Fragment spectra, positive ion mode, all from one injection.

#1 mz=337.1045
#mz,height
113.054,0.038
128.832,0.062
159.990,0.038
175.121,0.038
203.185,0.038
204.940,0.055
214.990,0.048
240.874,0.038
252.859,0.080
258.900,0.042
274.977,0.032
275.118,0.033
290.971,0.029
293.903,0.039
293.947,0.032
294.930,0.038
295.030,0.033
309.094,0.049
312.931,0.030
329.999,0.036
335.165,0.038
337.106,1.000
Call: Tentative composition C16H21N2O2S2+. A better scan would help confirm this. Elutes at 0.5 min.

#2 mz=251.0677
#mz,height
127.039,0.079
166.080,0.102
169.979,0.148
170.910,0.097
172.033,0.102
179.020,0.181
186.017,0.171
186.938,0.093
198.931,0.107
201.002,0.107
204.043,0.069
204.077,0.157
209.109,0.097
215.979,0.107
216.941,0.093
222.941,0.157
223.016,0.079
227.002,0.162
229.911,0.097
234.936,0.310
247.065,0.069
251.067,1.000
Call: Ion formula C14H12NaO3+; adduct and structure open. This ion alone may not settle the call. Much of the strong signal is not assigned to this ion. Elutes at 0.4 min.

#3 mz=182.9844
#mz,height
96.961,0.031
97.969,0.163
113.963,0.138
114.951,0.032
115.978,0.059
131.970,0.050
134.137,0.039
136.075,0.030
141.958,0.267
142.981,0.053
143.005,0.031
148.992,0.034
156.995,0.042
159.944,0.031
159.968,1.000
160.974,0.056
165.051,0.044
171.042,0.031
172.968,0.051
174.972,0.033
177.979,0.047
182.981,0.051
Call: Reads as inorganic or metal-containing ion. Elutes at 0.5 min.

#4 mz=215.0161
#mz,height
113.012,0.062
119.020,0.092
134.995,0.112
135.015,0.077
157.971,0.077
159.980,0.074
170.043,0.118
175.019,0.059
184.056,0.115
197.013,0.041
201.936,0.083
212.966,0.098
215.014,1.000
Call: Ion formula C6H8NaO7+; adduct and structure open. This ion alone may not settle the call. Elutes at 0.4 min.

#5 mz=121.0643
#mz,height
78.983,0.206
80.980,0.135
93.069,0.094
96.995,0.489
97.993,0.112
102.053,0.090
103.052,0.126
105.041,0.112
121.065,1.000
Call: Ion formula C8H9O+; adduct and structure open. A better scan would help confirm this. Elutes at 0.5 min.

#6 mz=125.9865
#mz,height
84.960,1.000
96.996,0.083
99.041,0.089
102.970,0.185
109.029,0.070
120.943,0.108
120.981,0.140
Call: Reads as calcium adduct ion (CaC3H4NO2+). Elutes at 0.4 min.

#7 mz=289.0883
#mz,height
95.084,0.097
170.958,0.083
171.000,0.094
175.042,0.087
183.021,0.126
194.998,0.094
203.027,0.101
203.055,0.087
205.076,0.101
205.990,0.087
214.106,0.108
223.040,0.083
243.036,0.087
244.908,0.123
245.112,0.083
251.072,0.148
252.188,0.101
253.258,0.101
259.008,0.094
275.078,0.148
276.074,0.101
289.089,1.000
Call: Ion formula C10H18NaO8+; adduct and structure open. A better scan would help confirm this. Elutes at 0.6 min.

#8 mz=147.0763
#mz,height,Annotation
84.044,0.331,C4H6NO+ (loss of CH5NO2)
85.052,0.056,
88.040,0.067,
100.044,0.038,
101.024,0.049,C4H5O3+ (loss of CH6N2)
101.070,0.054,C4H9N2O+ (loss of CH2O2)
102.055,0.105,C4H8NO2+ (loss of CH3NO)
106.046,0.030,
128.043,0.046,
130.051,0.840,C5H8NO3+ (loss of NH3)
131.051,0.038,
147.077,1.000,precursor
Call: Likely Glutamine, NC(=O)CCC(N)C(=O)O (C5H10N2O3, [M+H]+). Class: Carboxylic acids and derivatives. A better scan would help confirm this. Elutes at 0.3 min.
Possible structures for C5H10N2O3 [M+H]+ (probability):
- Glutamine, NC(=O)CCC(N)C(=O)O (0.83)
- something else (0.17)

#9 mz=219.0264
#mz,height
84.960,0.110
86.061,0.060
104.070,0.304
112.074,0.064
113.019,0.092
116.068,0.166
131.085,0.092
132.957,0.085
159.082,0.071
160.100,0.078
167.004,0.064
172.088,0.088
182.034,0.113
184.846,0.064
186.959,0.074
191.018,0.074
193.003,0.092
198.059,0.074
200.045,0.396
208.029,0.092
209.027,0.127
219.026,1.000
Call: Small ions: 86.061 C4H8NO+. Elutes at 0.3 min.

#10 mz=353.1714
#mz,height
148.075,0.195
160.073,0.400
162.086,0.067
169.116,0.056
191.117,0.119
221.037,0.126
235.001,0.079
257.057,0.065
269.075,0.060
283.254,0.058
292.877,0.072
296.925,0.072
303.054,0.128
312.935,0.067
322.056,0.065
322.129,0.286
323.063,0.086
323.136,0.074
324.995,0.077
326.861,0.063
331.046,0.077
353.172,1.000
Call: Ion formula C17H25N2O6+; adduct and structure open. A better scan would help confirm this. Elutes at 0.6 min.

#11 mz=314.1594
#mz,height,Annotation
83.046,0.029,
103.057,0.031,
121.064,0.838,C8H9O+ (loss of C7H15NO5)
122.070,0.057,
138.084,0.035,
144.102,0.142,C7H14NO2+ (loss of C8H10O4)
145.104,0.142,
149.060,0.201,C9H9O2+ (loss of C6H15NO4)
150.062,0.038,
150.090,0.041,C9H12NO+ (loss of C6H12O5)
152.107,0.079,C9H14NO+ (loss of C6H10O5)
180.081,0.035,C13H10N+ (loss of C2H14O6)
216.992,0.029,
227.004,0.032,
231.011,0.032,
248.993,0.030,
261.940,0.028,
266.973,0.034,
267.149,0.031,
303.019,0.031,
311.289,0.034,
314.159,1.000,precursor
Call: Tentative composition C15H24NO6+. A better scan would help confirm this. Elutes at 0.3 min.

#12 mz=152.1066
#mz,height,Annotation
90.976,0.047,
92.055,0.062,
103.054,0.130,C8H7+ (loss of CH7NO)
109.956,0.035,
116.978,0.052,
121.064,1.000,C8H9O+ (loss of CH5N)
123.023,0.065,
125.005,0.045,
134.940,0.077,
135.941,0.040,
148.023,0.032,
152.106,0.496,precursor
Call: Ion formula C9H14NO+; adduct and structure open. A better scan would help confirm this. Elutes at 0.5 min.

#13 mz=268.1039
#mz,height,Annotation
84.961,0.140,
85.028,0.114,C4H5O2+ (loss of C6H9N5O2)
109.024,0.101,
120.924,0.088,
136.063,1.000,
137.062,0.083,
145.049,0.189,
146.051,0.092,
152.040,0.070,
163.060,0.408,C7H7N4O+ (loss of C3H7NO3)
171.043,0.118,
188.981,0.105,
203.018,0.110,
221.034,0.075,
228.058,0.114,
233.056,0.127,
238.911,0.118,
244.048,0.083,
248.024,0.110,
264.921,0.140,
Call: C10H14N5O4+; most likely C10H13N5O4 as [M+H]+. No structure assigned. Elutes at 0.5 min.
Possible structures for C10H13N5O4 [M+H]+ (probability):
- Adenosine, Nc1ncnc2c1ncn2C1OC(CO)C(O)C1O (0.34)
- something else (0.66)

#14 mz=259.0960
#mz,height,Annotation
128.063,0.023,
173.061,0.017,
177.053,0.047,C10H9O3+ (loss of C5H6O)
189.055,0.094,C11H9O3+ (loss of C4H6O)
193.050,0.026,C10H9O4+ (loss of C5H6)
203.069,0.018,C12H11O3+ (loss of C3H4O)
205.047,0.053,C11H9O4+ (loss of C4H6)
212.977,0.017,
213.052,0.017,C13H9O3+ (loss of C2H6O)
215.027,0.017,
217.050,0.074,C12H9O4+ (loss of C3H6)
227.076,0.019,
227.807,0.020,
229.048,0.155,C13H9O4+ (loss of C2H6)
230.059,0.031,
231.060,0.045,
232.943,0.020,
234.948,0.020,
243.102,0.048,
244.069,0.029,
248.113,0.016,
259.095,1.000,precursor
Call: C15H15O4+; most likely C15H14O4 as [M+H]+. No structure assigned. Elutes at 0.4 min.

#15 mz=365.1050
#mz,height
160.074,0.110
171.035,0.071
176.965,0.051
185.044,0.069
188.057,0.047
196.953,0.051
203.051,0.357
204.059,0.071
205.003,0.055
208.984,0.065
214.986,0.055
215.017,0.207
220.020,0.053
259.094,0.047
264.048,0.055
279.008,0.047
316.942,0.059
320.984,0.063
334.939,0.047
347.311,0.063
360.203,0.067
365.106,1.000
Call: Tentative composition C12H22NaO11+. Elutes at 0.3 min.

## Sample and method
Species: Citrus sinensis
Acquired on: maXis 4G
Preparation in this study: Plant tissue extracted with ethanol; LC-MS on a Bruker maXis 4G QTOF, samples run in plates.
Genotype: rootstock: Sour Orange
Health: Sick
Strain: Parson Brown
Material: Budwood
Hlb disease rating: 3
Dataset: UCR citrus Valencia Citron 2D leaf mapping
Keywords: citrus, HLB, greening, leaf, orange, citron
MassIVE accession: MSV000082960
